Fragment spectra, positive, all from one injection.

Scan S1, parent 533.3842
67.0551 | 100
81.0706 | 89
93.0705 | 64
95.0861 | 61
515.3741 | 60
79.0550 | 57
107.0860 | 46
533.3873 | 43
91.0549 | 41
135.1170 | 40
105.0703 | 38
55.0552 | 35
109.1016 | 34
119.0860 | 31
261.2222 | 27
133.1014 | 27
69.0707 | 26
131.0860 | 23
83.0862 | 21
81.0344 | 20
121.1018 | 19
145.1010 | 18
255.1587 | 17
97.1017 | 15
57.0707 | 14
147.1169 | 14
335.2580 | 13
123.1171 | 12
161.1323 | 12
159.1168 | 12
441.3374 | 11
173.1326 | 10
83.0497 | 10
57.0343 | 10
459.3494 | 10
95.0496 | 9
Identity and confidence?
C32H53O6+; most likely C32H52O6 as [M+H]+. No structure assigned. Collision energy 27.5.

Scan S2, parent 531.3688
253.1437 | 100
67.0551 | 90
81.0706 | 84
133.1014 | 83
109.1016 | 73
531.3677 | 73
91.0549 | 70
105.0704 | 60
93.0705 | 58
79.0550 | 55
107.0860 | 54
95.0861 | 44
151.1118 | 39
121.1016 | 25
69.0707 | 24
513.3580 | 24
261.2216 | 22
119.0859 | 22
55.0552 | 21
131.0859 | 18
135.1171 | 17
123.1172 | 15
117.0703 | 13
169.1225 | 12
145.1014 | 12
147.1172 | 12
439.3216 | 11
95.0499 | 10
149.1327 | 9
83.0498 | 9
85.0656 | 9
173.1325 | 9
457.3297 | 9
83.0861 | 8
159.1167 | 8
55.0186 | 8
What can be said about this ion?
Peaks explained: 253.1437 C14H21O4+, 133.1014 C10H13+, 109.1016 C8H13+, 91.0549 C7H7+, 81.0706 C6H9+, 67.0551 C5H7+. C32H51O6+; most likely C32H50O6 as [M+H]+. No structure assigned. Collision energy 27.5.

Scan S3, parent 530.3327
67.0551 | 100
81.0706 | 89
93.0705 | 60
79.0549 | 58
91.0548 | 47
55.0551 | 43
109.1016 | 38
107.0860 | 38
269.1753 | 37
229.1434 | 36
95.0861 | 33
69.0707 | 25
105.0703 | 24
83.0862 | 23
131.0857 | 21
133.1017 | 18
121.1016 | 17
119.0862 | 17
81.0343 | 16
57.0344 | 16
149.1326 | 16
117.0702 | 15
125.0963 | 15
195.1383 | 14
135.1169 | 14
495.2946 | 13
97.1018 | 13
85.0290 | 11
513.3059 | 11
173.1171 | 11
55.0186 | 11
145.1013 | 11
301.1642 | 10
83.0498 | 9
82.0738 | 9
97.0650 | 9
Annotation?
Assigned ions: 81.0706 C6H9+, 67.0551 C5H7+. C27H48NO9+; most likely C27H44O9 as [M+NH4]+. No structure assigned. Collision energy 27.5.

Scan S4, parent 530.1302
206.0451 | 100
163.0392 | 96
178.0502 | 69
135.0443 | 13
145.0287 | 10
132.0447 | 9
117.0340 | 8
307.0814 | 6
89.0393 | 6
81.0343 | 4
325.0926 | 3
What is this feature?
Tentative composition C25H24NO12+. Collision energy 27.5.

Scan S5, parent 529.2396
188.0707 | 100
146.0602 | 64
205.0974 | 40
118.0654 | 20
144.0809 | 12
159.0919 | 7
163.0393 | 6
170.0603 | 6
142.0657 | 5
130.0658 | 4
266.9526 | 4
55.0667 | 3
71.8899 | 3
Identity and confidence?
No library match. Formula candidates: C24H37N2O11+ (89% of fragment height). Under C24H37N2O11+: peaks explained: 188.0707 C11H10NO2+, 146.0602 C9H8NO+. Collision energy 27.5.

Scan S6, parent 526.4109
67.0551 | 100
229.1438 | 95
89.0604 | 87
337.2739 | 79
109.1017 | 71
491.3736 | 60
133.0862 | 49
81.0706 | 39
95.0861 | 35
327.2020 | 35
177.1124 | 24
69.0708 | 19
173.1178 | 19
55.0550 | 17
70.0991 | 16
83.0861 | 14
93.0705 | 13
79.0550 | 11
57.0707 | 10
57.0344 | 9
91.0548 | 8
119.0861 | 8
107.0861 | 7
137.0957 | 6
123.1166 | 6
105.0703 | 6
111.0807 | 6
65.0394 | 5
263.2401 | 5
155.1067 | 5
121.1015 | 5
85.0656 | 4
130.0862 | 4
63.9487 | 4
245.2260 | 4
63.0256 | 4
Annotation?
Assigned ions: 229.1438 C12H21O4+, 67.0551 C5H7+. Tentative composition C30H56NO6+. Collision energy 27.5.

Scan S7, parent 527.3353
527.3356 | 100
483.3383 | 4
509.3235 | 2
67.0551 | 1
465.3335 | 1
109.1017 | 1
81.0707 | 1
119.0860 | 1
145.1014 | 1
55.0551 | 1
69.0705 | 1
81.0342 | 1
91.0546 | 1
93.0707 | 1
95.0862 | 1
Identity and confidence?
C30H48NaO6+; most likely C30H48O6 as [M+Na]+. No structure assigned. Collision energy 27.5.
Ranked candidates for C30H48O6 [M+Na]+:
  1,2,3,19-Tetrahydroxyurs-12-en-28-oic acid, CC1CCC2(C(=O)O)CCC3(C)C(=CCC4C5(C)C(O)C(O)C(O)C(C)(C)C5CCC43C)C2C1(C)O: 19%
  Arjungenin, CC1(C)CCC2(C(=O)O)CCC3(C)C(=CCC4C5(C)CC(O)C(O)C(C)(CO)C5CCC43C)C2C1O: 4%
  none of these: 77%

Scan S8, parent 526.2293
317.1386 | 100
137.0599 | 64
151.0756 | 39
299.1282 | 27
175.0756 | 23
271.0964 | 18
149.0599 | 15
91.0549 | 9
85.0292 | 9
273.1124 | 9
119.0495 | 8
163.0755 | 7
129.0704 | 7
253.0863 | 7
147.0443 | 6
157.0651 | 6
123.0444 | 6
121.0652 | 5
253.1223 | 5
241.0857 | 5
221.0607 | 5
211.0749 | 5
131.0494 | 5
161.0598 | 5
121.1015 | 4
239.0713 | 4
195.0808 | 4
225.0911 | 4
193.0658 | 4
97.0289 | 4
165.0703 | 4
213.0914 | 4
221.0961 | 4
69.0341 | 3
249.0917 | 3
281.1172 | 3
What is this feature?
Tentatively 4,7'-Epoxy-3'-methoxy-4',5,9,9'-lignanetetrol 9'-glucoside, COc1cc(C2Oc3c(O)cc(CCCO)cc3C2COC2OC(CO)C(O)C(O)C2O)ccc1O or a related isomer (C25H32O11, [M+NH4]+). Collision energy 27.5.

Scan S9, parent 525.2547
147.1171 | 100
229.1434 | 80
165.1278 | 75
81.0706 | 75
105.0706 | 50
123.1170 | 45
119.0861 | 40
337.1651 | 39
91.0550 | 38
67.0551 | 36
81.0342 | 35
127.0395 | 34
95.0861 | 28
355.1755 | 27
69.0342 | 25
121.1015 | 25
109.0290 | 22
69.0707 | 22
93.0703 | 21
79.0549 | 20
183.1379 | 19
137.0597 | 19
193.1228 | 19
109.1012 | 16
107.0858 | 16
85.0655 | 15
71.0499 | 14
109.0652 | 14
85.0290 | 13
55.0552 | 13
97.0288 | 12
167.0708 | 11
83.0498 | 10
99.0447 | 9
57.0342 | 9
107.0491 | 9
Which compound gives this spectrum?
C23H41O13+; most likely C23H40O13 as [M+H]+. No structure assigned. Collision energy 27.5.

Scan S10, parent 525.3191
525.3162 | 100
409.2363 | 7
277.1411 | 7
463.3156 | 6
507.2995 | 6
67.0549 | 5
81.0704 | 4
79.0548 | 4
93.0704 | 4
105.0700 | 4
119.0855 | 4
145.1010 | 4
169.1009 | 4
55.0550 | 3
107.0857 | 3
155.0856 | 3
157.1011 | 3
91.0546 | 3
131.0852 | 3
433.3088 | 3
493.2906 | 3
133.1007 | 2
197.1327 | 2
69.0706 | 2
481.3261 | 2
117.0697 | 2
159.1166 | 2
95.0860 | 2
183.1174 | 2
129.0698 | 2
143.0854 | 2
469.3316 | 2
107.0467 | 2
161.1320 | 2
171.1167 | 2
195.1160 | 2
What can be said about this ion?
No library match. No confident formula. Fragments with one fitting formula: 81.0704 C6H9+, 79.0548 C6H7+, 67.0549 C5H7+. Collision energy 27.5.

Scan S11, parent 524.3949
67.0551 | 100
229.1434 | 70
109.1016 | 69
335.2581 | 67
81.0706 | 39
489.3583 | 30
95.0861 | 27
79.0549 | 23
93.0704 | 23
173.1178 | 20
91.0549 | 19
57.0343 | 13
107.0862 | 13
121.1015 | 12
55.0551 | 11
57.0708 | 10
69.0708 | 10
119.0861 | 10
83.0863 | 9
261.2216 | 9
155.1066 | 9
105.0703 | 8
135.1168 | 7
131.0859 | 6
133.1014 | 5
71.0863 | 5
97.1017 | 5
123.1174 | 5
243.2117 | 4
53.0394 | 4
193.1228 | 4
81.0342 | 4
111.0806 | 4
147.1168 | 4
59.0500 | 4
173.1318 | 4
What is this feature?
Tentative composition C30H54NO6+. Collision energy 27.5.

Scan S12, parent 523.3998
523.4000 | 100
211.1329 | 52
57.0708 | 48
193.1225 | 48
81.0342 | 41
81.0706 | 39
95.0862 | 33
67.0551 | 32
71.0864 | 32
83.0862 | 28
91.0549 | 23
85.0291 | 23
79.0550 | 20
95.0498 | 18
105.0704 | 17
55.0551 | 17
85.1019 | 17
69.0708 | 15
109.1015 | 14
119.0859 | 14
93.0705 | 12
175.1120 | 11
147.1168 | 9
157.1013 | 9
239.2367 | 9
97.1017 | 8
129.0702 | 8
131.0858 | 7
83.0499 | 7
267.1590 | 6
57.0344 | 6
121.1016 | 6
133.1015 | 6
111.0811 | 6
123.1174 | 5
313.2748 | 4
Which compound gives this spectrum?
Tentative composition C31H55O6+. Collision energy 27.5.

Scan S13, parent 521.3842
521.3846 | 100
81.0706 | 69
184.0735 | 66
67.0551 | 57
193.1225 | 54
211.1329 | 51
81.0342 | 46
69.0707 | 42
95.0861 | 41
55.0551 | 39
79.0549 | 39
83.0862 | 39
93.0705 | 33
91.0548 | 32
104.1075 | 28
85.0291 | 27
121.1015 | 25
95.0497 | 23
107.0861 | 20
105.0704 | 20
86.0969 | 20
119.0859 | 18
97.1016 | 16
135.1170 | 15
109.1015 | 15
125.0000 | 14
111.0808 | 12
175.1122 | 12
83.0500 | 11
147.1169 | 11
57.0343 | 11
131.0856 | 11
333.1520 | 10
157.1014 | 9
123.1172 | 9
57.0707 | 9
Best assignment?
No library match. No confident formula. Fragments with one fitting formula: 95.0861 C7H11+, 81.0342 C5H5O+, 79.0549 C6H7+. Collision energy 27.5.

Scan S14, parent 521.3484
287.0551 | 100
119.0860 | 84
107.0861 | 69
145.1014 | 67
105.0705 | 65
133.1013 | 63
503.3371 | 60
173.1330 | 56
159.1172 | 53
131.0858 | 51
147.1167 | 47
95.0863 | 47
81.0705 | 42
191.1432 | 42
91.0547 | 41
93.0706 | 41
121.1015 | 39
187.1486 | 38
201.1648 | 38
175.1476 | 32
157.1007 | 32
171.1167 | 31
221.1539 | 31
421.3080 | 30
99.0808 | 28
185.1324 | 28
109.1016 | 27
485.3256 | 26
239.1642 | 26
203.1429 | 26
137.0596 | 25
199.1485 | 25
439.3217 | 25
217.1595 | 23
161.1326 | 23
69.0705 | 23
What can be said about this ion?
Fragment formulas: 503.3371 C30H47O6+, 145.1014 C11H13+, 133.1013 C10H13+, 119.0860 C9H11+, 107.0861 C8H11+, 105.0705 C8H9+. C30H49O7+; most likely C30H48O7 as [M+H]+. No structure assigned. Likely class: Prenol lipids. Collision energy 27.5.

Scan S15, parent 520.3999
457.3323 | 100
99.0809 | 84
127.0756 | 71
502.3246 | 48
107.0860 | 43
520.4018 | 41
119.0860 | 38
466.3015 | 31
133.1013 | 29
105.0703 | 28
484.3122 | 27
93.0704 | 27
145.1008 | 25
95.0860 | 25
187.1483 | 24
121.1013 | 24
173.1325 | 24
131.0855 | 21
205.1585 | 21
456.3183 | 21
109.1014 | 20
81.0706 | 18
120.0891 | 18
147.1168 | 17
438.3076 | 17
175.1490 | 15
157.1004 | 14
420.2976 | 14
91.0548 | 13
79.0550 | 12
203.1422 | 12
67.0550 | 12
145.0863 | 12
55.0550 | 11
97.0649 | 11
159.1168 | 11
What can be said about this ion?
Tentative composition C31H54NO5+. Collision energy 27.5.

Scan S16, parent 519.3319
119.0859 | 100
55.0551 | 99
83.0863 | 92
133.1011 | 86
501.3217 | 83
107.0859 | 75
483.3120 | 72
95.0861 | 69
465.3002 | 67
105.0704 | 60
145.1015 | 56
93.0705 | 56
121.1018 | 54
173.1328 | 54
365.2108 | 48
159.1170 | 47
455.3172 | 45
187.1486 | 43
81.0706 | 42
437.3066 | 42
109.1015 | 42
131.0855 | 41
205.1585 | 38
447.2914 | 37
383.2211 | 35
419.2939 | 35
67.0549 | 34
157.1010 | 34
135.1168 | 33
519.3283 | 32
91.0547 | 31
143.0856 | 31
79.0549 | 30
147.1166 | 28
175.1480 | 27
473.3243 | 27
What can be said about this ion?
C30H47O7+; most likely C30H46O7 as [M+H]+. No structure assigned. Collision energy 27.5.

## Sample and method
Species named by the depositors: Rosa multiflora
Instrument: Q Exactive
Title: Reference metabolome of Rosa multiflora, several tissues, redundant spectra removed
